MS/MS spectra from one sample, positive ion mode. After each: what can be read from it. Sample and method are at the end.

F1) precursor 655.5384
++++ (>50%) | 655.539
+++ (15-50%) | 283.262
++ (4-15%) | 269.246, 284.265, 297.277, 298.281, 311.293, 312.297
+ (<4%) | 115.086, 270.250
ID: Fragments with one fitting formula: 115.086 C5H11N2O+. No confident formula. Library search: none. Observed at 12.5 min.

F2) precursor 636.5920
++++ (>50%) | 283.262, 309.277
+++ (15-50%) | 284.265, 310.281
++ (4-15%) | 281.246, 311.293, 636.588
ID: Likely formula C40H78NO4 ([M]+, ion C40H78NO4+). Observed at 12.7 min.
Chance of each structure for C40H78NO4 [M]+: 0.21 CCCCCCCCC=CCCCCCCCC(=O)OCC[N+](C)(C)CCOC(=O)CCCCCCCCCCCCCCC (in silico); 0.79 other
Assigned peaks: 281.246 C18H33O2+; 283.262 C18H35O2+; 309.277 C20H37O2+; 311.293 C20H39O2+; 636.588 C40H78NO4+ (precursor)

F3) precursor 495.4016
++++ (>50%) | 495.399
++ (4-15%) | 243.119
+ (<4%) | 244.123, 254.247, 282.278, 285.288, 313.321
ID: No confident formula. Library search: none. Observed at 12.7 min.

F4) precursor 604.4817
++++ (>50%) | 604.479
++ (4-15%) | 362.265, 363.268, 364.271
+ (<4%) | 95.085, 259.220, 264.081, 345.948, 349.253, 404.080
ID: Fragments with one fitting formula: 95.085 C7H11+. No confident formula. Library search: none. Observed at 13.6 min.

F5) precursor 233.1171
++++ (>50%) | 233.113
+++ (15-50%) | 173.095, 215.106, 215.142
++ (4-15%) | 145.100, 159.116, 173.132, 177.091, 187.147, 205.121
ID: Mass differences fit H2O to 215.106, CO to 205.121, C2H4O2 to 173.095, C2H2O3 to 159.116. Fragments with one fitting formula: 173.132 C13H17+, 159.116 C12H15+, 145.100 C11H13+. No confident formula. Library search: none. Observed at 15.6 min.

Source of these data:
Source given for the study: environmental samples
Mass spectrometer: LTQ Orbitrap Elite
Run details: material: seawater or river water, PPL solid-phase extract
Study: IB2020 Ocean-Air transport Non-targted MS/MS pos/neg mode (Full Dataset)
